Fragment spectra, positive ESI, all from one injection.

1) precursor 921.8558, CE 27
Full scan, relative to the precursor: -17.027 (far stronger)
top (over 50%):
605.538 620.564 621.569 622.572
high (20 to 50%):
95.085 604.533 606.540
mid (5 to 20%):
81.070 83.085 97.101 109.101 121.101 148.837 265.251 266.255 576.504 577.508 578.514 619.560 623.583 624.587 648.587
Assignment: Tentative composition C57H113N2O6+. This ion alone may not settle the call. It comes off at 15.5 min.

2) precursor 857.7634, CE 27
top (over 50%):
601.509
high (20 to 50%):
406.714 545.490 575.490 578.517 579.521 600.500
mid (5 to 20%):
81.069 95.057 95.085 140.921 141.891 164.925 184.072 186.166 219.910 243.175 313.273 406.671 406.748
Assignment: Tentative composition C55H101O6+. A better scan would help confirm this. It comes off at 15.1 min.

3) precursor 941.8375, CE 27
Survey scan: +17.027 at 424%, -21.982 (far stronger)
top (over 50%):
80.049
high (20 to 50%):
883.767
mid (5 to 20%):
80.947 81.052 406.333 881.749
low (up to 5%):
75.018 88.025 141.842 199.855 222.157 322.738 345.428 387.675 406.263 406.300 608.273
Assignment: Tentative composition C60H110NO6+. The selected precursor is its M+1 isotope peak. It comes off at 15.5 min.

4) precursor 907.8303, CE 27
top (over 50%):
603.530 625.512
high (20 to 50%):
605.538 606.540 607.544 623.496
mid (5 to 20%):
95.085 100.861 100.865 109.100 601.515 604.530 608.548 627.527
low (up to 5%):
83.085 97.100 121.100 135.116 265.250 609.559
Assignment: Small ions: 109.100 C8H13+, 95.085 C7H11+. No formula scored well. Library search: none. It comes off at 15.2 min.

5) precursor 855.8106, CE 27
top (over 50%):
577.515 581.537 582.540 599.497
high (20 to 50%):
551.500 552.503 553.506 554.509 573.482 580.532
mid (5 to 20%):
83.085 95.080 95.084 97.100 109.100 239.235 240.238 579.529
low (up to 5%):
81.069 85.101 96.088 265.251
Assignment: Tentative composition C52H107N2O6+. This ion alone may not settle the call. The spectrum may be mixed. It comes off at 15.4 min.

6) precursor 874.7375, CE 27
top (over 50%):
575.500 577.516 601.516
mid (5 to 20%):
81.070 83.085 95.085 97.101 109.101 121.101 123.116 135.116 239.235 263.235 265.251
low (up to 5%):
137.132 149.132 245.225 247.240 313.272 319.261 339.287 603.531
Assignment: Small ions: 135.116 C10H15+, 123.116 C9H15+, 109.101 C8H13+, 95.085 C7H11+, 81.070 C6H9+. No formula scored well. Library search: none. It comes off at 15.2 min.

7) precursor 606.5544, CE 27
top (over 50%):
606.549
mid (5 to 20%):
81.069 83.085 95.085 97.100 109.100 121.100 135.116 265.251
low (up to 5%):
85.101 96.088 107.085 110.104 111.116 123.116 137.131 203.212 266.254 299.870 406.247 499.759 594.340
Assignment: Tentative composition C39H73O4+. It comes off at 15.4 min.

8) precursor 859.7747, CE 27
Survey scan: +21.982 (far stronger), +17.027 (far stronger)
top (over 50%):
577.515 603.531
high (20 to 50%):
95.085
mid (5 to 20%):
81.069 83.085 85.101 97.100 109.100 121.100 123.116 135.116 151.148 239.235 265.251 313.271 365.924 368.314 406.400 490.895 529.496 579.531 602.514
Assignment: Small ions: 109.100 C8H13+, 97.100 C7H13+, 95.085 C7H11+, 83.085 C6H11+, 81.069 C6H9+. No formula scored well. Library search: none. It comes off at 15.2 min.

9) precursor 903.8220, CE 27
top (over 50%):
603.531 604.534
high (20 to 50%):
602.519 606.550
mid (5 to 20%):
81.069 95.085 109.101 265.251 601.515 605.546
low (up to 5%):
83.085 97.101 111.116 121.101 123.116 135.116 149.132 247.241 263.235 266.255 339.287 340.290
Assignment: Composition C57H108NO6+; not identified further. The selected precursor is its M+1 isotope peak. It comes off at 15.8 min.

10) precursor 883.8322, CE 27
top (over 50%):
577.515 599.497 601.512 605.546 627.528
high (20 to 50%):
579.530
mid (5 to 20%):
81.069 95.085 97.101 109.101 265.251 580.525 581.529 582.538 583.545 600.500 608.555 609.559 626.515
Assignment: Small ions: 109.101 C8H13+, 97.101 C7H13+, 95.085 C7H11+, 81.069 C6H9+. No formula scored well. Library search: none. The spectrum may be mixed. It comes off at 15.4 min.

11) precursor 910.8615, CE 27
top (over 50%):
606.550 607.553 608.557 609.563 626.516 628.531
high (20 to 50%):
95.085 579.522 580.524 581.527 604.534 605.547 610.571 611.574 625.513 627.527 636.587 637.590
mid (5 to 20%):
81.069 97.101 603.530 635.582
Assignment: Small ions: 97.101 C7H13+, 95.085 C7H11+, 81.069 C6H9+. No formula scored well. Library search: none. The spectrum may be mixed. It comes off at 15.7 min.

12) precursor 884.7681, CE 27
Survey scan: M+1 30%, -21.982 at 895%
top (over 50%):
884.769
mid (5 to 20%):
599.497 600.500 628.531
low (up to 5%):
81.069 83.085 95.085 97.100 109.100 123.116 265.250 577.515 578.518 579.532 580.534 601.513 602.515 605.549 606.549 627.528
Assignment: Composition C56H102NO6+; not identified further. A better scan would help confirm this. It comes off at 15.3 min.

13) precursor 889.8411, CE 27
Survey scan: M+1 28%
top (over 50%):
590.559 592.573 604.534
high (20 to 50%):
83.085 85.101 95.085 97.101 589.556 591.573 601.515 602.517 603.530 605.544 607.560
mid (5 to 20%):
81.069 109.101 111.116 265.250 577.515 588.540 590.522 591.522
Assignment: Tentative composition C57H110NO5+. It comes off at 15.7 min.

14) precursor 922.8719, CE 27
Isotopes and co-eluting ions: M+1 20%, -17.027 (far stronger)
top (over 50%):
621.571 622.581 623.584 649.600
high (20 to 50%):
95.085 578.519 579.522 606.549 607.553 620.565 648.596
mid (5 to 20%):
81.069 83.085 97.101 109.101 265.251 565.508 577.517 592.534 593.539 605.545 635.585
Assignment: Composition C58H114NO6+; not identified further. The selected precursor is its M+2 isotope peak. It comes off at 15.8 min.

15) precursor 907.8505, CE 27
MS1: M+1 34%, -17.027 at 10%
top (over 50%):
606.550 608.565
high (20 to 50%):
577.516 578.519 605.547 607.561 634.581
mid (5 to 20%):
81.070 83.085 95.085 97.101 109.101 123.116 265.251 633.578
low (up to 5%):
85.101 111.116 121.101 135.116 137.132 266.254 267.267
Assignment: Composition C57H112NO6+; not identified further. The selected precursor is its M+1 isotope peak. It comes off at 15.6 min.

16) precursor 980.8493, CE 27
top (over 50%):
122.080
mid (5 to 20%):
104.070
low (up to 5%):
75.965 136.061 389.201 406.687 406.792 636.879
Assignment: Small ions: 122.080 C4H12NO3+, 104.070 C4H10NO2+. No formula scored well. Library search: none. It comes off at 15.1 min.

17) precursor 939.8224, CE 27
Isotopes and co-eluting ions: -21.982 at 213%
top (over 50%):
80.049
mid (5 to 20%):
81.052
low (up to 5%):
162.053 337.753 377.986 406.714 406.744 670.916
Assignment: Tentative composition C60H108NO6+. The selected precursor is its M+1 isotope peak. It comes off at 15.2 min.

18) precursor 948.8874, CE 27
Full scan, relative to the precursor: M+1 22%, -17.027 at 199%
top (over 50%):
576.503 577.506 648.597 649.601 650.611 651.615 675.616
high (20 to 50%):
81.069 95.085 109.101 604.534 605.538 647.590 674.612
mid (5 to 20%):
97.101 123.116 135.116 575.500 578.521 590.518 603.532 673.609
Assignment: Composition C60H116NO6+; not identified further. The selected precursor is its M+2 isotope peak. It comes off at 15.9 min.

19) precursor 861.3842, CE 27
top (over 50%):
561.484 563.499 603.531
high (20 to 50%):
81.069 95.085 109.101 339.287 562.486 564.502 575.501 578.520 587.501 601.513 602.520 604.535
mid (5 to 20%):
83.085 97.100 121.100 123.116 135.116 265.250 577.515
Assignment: Small ions: 135.116 C10H15+, 109.101 C8H13+, 95.085 C7H11+, 83.085 C6H11+, 81.069 C6H9+. No formula scored well. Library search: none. It comes off at 15.2 min.

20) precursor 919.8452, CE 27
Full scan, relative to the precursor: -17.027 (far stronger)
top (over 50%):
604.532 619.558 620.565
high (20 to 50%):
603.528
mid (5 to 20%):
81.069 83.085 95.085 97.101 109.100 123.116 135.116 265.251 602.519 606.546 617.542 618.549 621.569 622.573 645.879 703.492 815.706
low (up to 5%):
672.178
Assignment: Tentative composition C57H111N2O6+. This ion alone may not settle the call. It comes off at 15.4 min.

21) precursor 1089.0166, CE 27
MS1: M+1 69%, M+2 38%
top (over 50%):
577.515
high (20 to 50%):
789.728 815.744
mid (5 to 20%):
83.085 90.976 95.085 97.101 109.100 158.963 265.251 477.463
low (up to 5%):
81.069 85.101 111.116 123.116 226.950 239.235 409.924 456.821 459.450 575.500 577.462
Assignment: Small ions: 109.100 C8H13+, 97.101 C7H13+, 95.085 C7H11+, 83.085 C6H11+. No formula scored well. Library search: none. It comes off at 15.8 min.

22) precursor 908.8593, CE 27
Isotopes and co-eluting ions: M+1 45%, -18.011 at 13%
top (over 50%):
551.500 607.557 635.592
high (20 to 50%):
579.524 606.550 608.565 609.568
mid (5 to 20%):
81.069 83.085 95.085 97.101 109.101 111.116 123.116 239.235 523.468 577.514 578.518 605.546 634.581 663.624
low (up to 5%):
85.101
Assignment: Small ions: 123.116 C9H15+, 109.101 C8H13+, 97.101 C7H13+, 95.085 C7H11+, 81.069 C6H9+. No formula scored well. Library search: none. It comes off at 16.1 min.

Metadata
Sample origin: Helicoverpa armigera
Instrument: Thermo Fusion Tribrid Orbitrap
Treatment: artificial diet (control)
Material: whole larvae
Time: late response (48 h)
Medium: artificial diet
Method: positive mode
Run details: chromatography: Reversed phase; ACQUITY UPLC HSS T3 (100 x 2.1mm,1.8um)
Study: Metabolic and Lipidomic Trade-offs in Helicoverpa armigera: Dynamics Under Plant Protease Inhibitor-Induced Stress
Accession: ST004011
